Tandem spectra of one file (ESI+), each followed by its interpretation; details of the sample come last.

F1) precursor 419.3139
57.0705 ... 103 = C4H9+
61.0290 ... 51 = C2H5O2+
71.0860 ... 48 = C5H11+
111.0080 ... 49 = C5H3O3+
129.0185 ... 1000 = C5H5O4+
139.0029 ... 251
141.0913 ... 52 = C8H13O2+
149.0237 ... 152
157.0135 ... 529
185.0811 ... 562 = C9H13O4+
213.0761 ... 88
217.0347 ... 155
259.1545 ... 152
273.0974 ... 45
419.3139 ... 78 = C24H44NaO4+ precursor
Best ion formula, uncertain: C24H44NaO4+. This spectrum alone may not be enough to confirm it. Confidence 0.59. Elutes at 364 s.

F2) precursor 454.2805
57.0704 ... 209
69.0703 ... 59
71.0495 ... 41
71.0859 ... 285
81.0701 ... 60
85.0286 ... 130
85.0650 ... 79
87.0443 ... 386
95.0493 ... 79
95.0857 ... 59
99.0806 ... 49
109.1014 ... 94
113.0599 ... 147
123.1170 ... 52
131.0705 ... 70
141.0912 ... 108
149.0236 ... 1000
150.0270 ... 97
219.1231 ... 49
Candidate ion formulas, none certain: C24H40NO7+ (96% of fragment height). Assuming C24H40NO7+: assigned ions: 219.1231 C10H19O5+, 149.0236 C8H5O3+, 141.0912 C8H13O2+, 131.0705 C6H11O3+, 123.1170 C9H15+, 113.0599 C6H9O2+, 109.1014 C8H13+, 99.0806 C6H11O+, 95.0857 C7H11+, 95.0493 C6H7O+, 87.0443 C4H7O2+, 85.0650 C5H9O+, 85.0286 C4H5O2+, 81.0701 C6H9+, 71.0859 C5H11+, 71.0495 C4H7O+, 69.0703 C5H9+, 57.0704 C4H9+. Elutes at 354 s.

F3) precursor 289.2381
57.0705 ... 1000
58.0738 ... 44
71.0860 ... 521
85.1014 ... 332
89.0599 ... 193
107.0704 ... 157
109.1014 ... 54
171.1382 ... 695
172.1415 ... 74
Candidate ion formulas, none certain: C16H33O4+ (86% of fragment height). The first would be C16H32O4 as [M+H]+. Assuming C16H33O4+: main product ions: 171.1382 C10H19O2+, 109.1014 C8H13+, 107.0704 C4H11O3+, 85.1014 C6H13+, 71.0860 C5H11+, 57.0705 C4H9+. Elutes at 360 s.

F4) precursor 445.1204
57.0704 ... 229 = C4H9+
69.0703 ... 57 = C5H9+
71.0859 ... 216 = C5H11+
83.0857 ... 54 = C6H11+
85.1014 ... 156 = C6H13+
89.0599 ... 1000
90.0633 ... 62
91.0575 ... 46 = C4H11S+
95.0857 ... 50 = C7H11+
97.1013 ... 42 = C7H13+
107.0704 ... 45
109.1014 ... 44 = C8H13+
133.0862 ... 270
151.0968 ... 746
152.1001 ... 66
347.3161 ... 359
348.3195 ... 141
Best ion formula, uncertain: C23H20F3N2O2S+. Another ion of the same compound would help confirm this. Confidence 0.64. Elutes at 375 s.

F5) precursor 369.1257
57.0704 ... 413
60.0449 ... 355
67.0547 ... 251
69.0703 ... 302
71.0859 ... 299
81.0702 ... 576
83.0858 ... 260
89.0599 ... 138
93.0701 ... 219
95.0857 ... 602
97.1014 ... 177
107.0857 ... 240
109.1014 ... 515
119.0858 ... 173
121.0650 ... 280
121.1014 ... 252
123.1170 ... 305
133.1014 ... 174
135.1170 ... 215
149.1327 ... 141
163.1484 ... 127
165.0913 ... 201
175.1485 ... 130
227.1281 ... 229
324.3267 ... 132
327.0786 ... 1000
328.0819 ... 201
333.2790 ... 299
Mass differences fit C3H6 to 327.0786. By mass alone: 165.0913 C10H13O2+, 163.1484 C12H19+, 149.1327 C11H17+, 135.1170 C10H15+, 133.1014 C10H13+, 123.1170 C9H15+, 121.1014 C9H13+, 121.0650 C8H9O+, 119.0858 C9H11+, 109.1014 C8H13+, 107.0857 C8H11+, 97.1014 C7H13+, 95.0857 C7H11+, 93.0701 C7H9+, 89.0599 C4H9O2+, 83.0858 C6H11+, 81.0702 C6H9+, 71.0859 C5H11+, 69.0703 C5H9+, 67.0547 C5H7+, 60.0449 C2H6NO+, 57.0704 C4H9+. Elutes at 355 s.

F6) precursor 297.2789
55.0548 ... 254 = C4H7+
57.0705 ... 329 = C4H9+
67.0547 ... 138 = C5H7+
69.0703 ... 975 = C5H9+
71.0860 ... 258 = C5H11+
73.0401 ... 168
81.0702 ... 572 = C6H9+
83.0858 ... 631 = C6H11+
85.0650 ... 111 = C5H9O+
85.1014 ... 107 = C6H13+
93.0701 ... 106 = C7H9+
95.0857 ... 896 = C7H11+
96.0889 ... 96
97.1014 ... 625 = C7H13+
107.0857 ... 226 = C8H11+
109.1014 ... 1000 = C8H13+
111.1170 ... 410 = C8H15+
113.0963 ... 116 = C7H13O+
121.1014 ... 323 = C9H13+
123.1170 ... 539 = C9H15+
135.1171 ... 391 = C10H15+
137.1328 ... 628 = C10H17+
149.1328 ... 230 = C11H17+
151.1484 ... 373 = C11H19+
163.1484 ... 141 = C12H19+
177.1642 ... 169
191.1797 ... 184
297.2787 ... 147 = C19H37O2+ precursor
Tentatively the lipid FA 18:1 methyl ester (C19H36O2, [M+H]+). Confidence 0.62. Elutes at 364 s.

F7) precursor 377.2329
57.0704 ... 208 = C4H9+
71.0859 ... 94 = C5H11+
85.0650 ... 1000 = C5H9O+
85.1014 ... 61 = C6H13+
86.0684 ... 51
89.0599 ... 41
113.0963 ... 136 = C7H13O+
143.1069 ... 957 = C8H15O2+
144.1102 ... 45
149.0236 ... 135 = C8H5O3+
Likely formula C22H32O5 ([M+H]+, ion C22H33O5+). Confidence 0.86. Elutes at 363 s.

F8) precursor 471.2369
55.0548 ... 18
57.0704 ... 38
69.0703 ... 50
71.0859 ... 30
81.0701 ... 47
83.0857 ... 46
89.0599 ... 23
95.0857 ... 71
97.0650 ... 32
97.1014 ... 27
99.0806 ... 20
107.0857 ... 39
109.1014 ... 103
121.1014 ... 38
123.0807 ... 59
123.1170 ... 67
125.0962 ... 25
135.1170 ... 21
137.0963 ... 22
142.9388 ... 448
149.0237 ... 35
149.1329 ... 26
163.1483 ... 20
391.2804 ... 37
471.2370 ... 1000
By mass alone: 149.1329 C11H17+, 125.0962 C8H13O+, 123.1170 C9H15+, 123.0807 C8H11O+, 121.1014 C9H13+, 109.1014 C8H13+, 107.0857 C8H11+, 97.1014 C7H13+, 97.0650 C6H9O+, 95.0857 C7H11+, 89.0599 C4H9O2+, 83.0857 C6H11+, 81.0701 C6H9+, 71.0859 C5H11+, 69.0703 C5H9+, 57.0704 C4H9+. Elutes at 375 s.

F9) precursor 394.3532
57.0704 ... 1000 = C4H9+
69.0703 ... 147 = C5H9+
71.0859 ... 558 = C5H11+
81.0701 ... 92 = C6H9+
83.0858 ... 107 = C6H11+
85.1014 ... 341 = C6H13+
87.0442 ... 173 = C4H7O2+
89.0599 ... 817
95.0857 ... 156 = C7H11+
97.1013 ... 132 = C7H13+
99.0806 ... 69 = C6H11O+
103.0391 ... 323 = C4H7O3+
107.0704 ... 59 = C4H11O3+
109.1014 ... 146 = C8H13+
113.0962 ... 848 = C7H13O+
114.0996 ... 83
123.0806 ... 176 = C8H11O+
123.1170 ... 106 = C9H15+
133.0861 ... 415
149.0236 ... 918
151.0967 ... 99 = C6H15O4+
163.0967 ... 127 = C7H15O4+
167.0342 ... 72
191.0915 ... 60
195.1229 ... 442 = C8H19O5+
209.1023 ... 98
377.3270 ... 203 = C21H45O5+
378.3300 ... 75
[M+NH4]+ of C21H44O5; a weak lead is 2-[2-[2-(2-tridecoxyethoxy)ethoxy]ethoxy]ethanol, CCCCCCCCCCCCCOCCOCCOCCOCCO or something close to it. Confidence 0.51. Elutes at 353 s.
Possible structures for C21H44O5 [M+NH4]+ (probability): 2-[2-[2-(2-tridecoxyethoxy)ethoxy]ethoxy]ethanol, CCCCCCCCCCCCCOCCOCCOCCOCCO, p=0.23; 2-[2-[2-[2-(11-methyldodecoxy)ethoxy]ethoxy]ethoxy]ethanol, CC(C)CCCCCCCCCCOCCOCCOCCOCCO, p=0.06; something else, p=0.71

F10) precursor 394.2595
57.0705 ... 399 = C4H9+
69.0703 ... 53 = C5H9+
71.0859 ... 268 = C5H11+
83.0858 ... 43 = C6H11+
85.0650 ... 764 = C5H9O+
85.1014 ... 127 = C6H13+
87.0443 ... 54 = C4H7O2+
89.0599 ... 327
95.0857 ... 78 = C7H11+
97.1013 ... 47 = C7H13+
99.0806 ... 55 = C6H11O+
109.1013 ... 57 = C8H13+
113.0962 ... 1000 = C7H13O+
114.0997 ... 86
133.0862 ... 145
149.0236 ... 981 = C8H5O3+
150.0270 ... 69
195.1230 ... 186 = C8H19O5+
377.3265 ... 57
Best ion formula, uncertain: C22H36NO5+. Confidence 0.73. Elutes at 359 s.

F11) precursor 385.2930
55.0548 ... 31 = C4H7+
57.0704 ... 73 = C4H9+
67.0546 ... 41 = C5H7+
69.0703 ... 114 = C5H9+
71.0859 ... 37 = C5H11+
81.0702 ... 93 = C6H9+
83.0858 ... 102 = C6H11+
85.0651 ... 35 = C5H9O+
95.0857 ... 187 = C7H11+
97.1014 ... 84 = C7H13+
107.0857 ... 51 = C8H11+
109.1014 ... 240 = C8H13+
111.1170 ... 32 = C8H15+
121.1014 ... 67 = C9H13+
123.1170 ... 209 = C9H15+
135.1170 ... 76 = C10H15+
137.1327 ... 72 = C10H17+
149.1327 ... 73 = C11H17+
151.1483 ... 87 = C11H19+
155.1067 ... 39 = C9H15O2+
163.1483 ... 32 = C12H19+
191.1797 ... 38 = C14H23+
305.2843 ... 33
327.0790 ... 42
333.2795 ... 58
351.2900 ... 36
367.3215 ... 38
385.2930 ... 1000 = C20H42NaO5+ precursor
Likely formula C20H42O5 ([M+Na]+, ion C20H42NaO5+). Another ion of the same compound would help confirm this. Confidence 0.90. Elutes at 352 s.

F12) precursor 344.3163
70.0655 ... 80 = C4H8N+
88.0759 ... 495 = C4H10NO+
106.0864 ... 1000 = C4H12NO2+
107.0897 ... 41
283.2635 ... 117 = C18H35O2+
344.3163 ... 115 = C20H42NO3+ precursor
Likely N,N-bis(2-hydroxyethyl)hexadecanamide, CCCCCCCCCCCCCCCC(=O)N(CCO)CCO or a close isomer (C20H41NO3, [M+H]+). Confidence 0.77. Elutes at 353 s.
Possible structures for C20H41NO3 [M+H]+ (probability): N,N-bis(2-hydroxyethyl)hexadecanamide, CCCCCCCCCCCCCCCC(=O)N(CCO)CCO, p=0.77; something else, p=0.23

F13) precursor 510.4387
57.0704 ... 74 = C4H9+
69.0703 ... 54 = C5H9+
87.0442 ... 351 = C4H7O2+
89.0599 ... 1000
95.0857 ... 62 = C7H11+
103.0390 ... 69 = C4H7O3+
109.1014 ... 89 = C8H13+
123.0806 ... 73 = C8H11O+
131.0705 ... 77 = C6H11O3+
133.0861 ... 680
134.0892 ... 46
142.9389 ... 82
149.0236 ... 96
177.1123 ... 139
239.1493 ... 42 = C10H23O6+
283.1755 ... 445 = C12H27O7+
283.2634 ... 156
284.1792 ... 62
284.2669 ... 43
327.2018 ... 57
369.3372 ... 71
Best ion formula, uncertain: C27H60NO7+. Confidence 0.56. Elutes at 368 s.
Possible structures for C27H56O7 [M+NH4]+ (probability): CCCCCCCCCCCCCCCOCCOCCOCCOCCOCCOCCO, p=0.50; something else, p=0.50

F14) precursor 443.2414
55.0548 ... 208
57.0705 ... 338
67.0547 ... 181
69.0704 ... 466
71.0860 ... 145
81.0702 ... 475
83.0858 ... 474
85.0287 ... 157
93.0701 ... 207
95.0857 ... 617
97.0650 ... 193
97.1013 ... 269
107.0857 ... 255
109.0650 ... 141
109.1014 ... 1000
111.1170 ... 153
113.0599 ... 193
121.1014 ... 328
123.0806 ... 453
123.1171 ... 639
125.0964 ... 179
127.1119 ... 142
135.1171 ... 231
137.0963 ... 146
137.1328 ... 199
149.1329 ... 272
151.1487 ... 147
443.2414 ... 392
Candidate ion formulas, none certain: C19H40O9P+ (100% of fragment height); C24H36NaO6+ (100% of fragment height). The first would be C19H39O9P as [M+H]+. Assuming C19H40O9P+: main product ions: 151.1487 C11H19+, 149.1329 C11H17+, 137.1328 C10H17+, 137.0963 C9H13O+, 135.1171 C10H15+, 127.1119 C8H15O+, 125.0964 C8H13O+, 123.1171 C9H15+, 123.0806 C8H11O+, 121.1014 C9H13+, 113.0599 C6H9O2+, 111.1170 C8H15+, 109.1014 C8H13+, 109.0650 C7H9O+, 107.0857 C8H11+, 97.1013 C7H13+, 97.0650 C6H9O+, 95.0857 C7H11+, 93.0701 C7H9+, 85.0287 C4H5O2+, 83.0858 C6H11+, 81.0702 C6H9+, 71.0860 C5H11+, 69.0704 C5H9+, 67.0547 C5H7+, 57.0705 C4H9+, 55.0548 C4H7+. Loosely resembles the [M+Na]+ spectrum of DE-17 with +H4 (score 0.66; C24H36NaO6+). Elutes at 363 s.

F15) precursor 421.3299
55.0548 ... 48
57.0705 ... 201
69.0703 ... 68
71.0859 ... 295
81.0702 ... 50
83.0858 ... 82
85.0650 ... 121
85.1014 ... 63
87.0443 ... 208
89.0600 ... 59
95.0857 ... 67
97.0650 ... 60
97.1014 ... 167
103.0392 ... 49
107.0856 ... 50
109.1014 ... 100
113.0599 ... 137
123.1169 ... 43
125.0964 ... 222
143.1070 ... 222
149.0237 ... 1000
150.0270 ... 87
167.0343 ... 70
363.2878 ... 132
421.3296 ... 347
By mass alone: 143.1070 C8H15O2+, 125.0964 C8H13O+, 113.0599 C6H9O2+, 109.1014 C8H13+, 97.1014 C7H13+, 97.0650 C6H9O+, 95.0857 C7H11+, 89.0600 C4H9O2+, 87.0443 C4H7O2+, 85.1014 C6H13+, 85.0650 C5H9O+, 83.0858 C6H11+, 81.0702 C6H9+, 71.0859 C5H11+, 69.0703 C5H9+, 57.0705 C4H9+. Candidate ion formulas, none certain: C24H46NaO4+ (96% of fragment height). Elutes at 361 s.

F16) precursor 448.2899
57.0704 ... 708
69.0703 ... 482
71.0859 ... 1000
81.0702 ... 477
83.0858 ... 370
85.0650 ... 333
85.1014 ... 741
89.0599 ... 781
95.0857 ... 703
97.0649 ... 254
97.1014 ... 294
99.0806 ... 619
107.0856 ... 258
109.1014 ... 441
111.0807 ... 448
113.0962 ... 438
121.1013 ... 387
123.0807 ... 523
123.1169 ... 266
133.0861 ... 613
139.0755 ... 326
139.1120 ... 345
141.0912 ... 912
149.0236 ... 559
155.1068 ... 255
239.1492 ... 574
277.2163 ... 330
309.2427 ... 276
By mass alone: 155.1068 C9H15O2+, 141.0912 C8H13O2+, 139.1120 C9H15O+, 133.0861 C6H13O3+, 123.1169 C9H15+, 123.0807 C8H11O+, 121.1013 C9H13+, 113.0962 C7H13O+, 111.0807 C7H11O+, 109.1014 C8H13+, 107.0856 C8H11+, 99.0806 C6H11O+, 97.1014 C7H13+, 97.0649 C6H9O+, 95.0857 C7H11+, 89.0599 C4H9O2+, 85.1014 C6H13+, 85.0650 C5H9O+, 83.0858 C6H11+, 81.0702 C6H9+, 71.0859 C5H11+, 69.0703 C5H9+, 57.0704 C4H9+. Often a marker: 133.0861 (polyethylene glycol unit), 89.0599 (polyethylene glycol unit); isomers are possible. Candidate ion formulas, none certain: C22H42NO8+ (100% of fragment height). Elutes at 366 s.

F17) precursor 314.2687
57.0704 ... 297 = C4H9+
67.0547 ... 108 = C5H7+
69.0703 ... 177 = C5H9+
71.0859 ... 212 = C5H11+
79.0546 ... 180 = C6H7+
81.0702 ... 264 = C6H9+
83.0858 ... 212 = C6H11+
85.1014 ... 152 = C6H13+
93.0700 ... 73 = C7H9+
95.0857 ... 485 = C7H11+
97.0649 ... 116 = C6H9O+
97.1013 ... 121 = C7H13+
105.0336 ... 97 = C7H5O+
107.0857 ... 70 = C8H11+
109.1014 ... 386 = C8H13+
121.1013 ... 161 = C9H13+
123.1170 ... 138 = C9H15+
135.1170 ... 159 = C10H15+
137.1327 ... 103 = C10H17+
149.0600 ... 634
183.1746 ... 260 = C12H23O+
233.2267 ... 173 = C17H29+
251.2374 ... 339 = C17H31O+
279.2323 ... 798 = C18H31O2+
280.2356 ... 183
297.2429 ... 1000 = C18H33O3+
297.2784 ... 88
298.2463 ... 211
Likely formula C18H32O3 ([M+NH4]+, ion C18H36NO3+). Confidence 0.88. Elutes at 367 s.

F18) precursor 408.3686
57.0704 ... 360 = C4H9+
69.0703 ... 149 = C5H9+
71.0859 ... 400 = C5H11+
81.0702 ... 110 = C6H9+
83.0858 ... 127 = C6H11+
85.1014 ... 127 = C6H13+
87.0443 ... 525 = C4H7O2+
89.0599 ... 513
95.0857 ... 212 = C7H11+
97.1013 ... 94 = C7H13+
99.0442 ... 84 = C5H7O2+
103.0392 ... 115 = C4H7O3+
107.0857 ... 106 = C8H11+
109.1014 ... 240 = C8H13+
113.0599 ... 173 = C6H9O2+
115.0868 ... 120
121.1014 ... 104 = C9H13+
123.0806 ... 131 = C8H11O+
123.1171 ... 176 = C9H15+
131.0705 ... 74 = C6H11O3+
133.0861 ... 249
135.1171 ... 75 = C10H15+
149.0236 ... 1000
149.1326 ... 82 = C11H17+
150.0269 ... 129
175.0967 ... 475 = C8H15O4+
195.1230 ... 568 = C8H19O5+
408.3633 ... 141
Likely formula C22H46O5 ([M+NH4]+, ion C22H50NO5+). Confidence 0.71. Elutes at 352 s.
Possible structures for C22H46O5 [M+NH4]+ (probability): 2-[2-[2-(2-tetradecoxyethoxy)ethoxy]ethoxy]ethanol, CCCCCCCCCCCCCCOCCOCCOCCOCCO, p=0.26; 2-[2-[2-(2-tetradecan-6-yloxyethoxy)ethoxy]ethoxy]ethanol, CCCCCCCCC(CCCCC)OCCOCCOCCOCCO, p=0.03; something else, p=0.71

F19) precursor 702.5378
59.0497 ... 71 = C3H7O+
87.0443 ... 105 = C4H7O2+
89.0599 ... 1000 = C4H9O2+
133.0861 ... 540 = C6H13O3+
177.1124 ... 101 = C8H17O4+
184.0737 ... 47
Best ion formula, uncertain: C35H76NO12+. Confidence 0.58. Elutes at 360 s.
Possible structures for C35H72O12 [M+NH4]+ (probability): CCCCCCCCCCCCCOCCOCCOCCOCCOCCOCCOCCOCCOCCOCCOCCO, p=0.41; something else, p=0.59

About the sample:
Organism: Mus musculus
Acquired on: Q Exactive
Method: C18 positive mode DDA Q Exactive
Material: feces
Dataset: Maternal Infant Mouse Antibiotics
Accession: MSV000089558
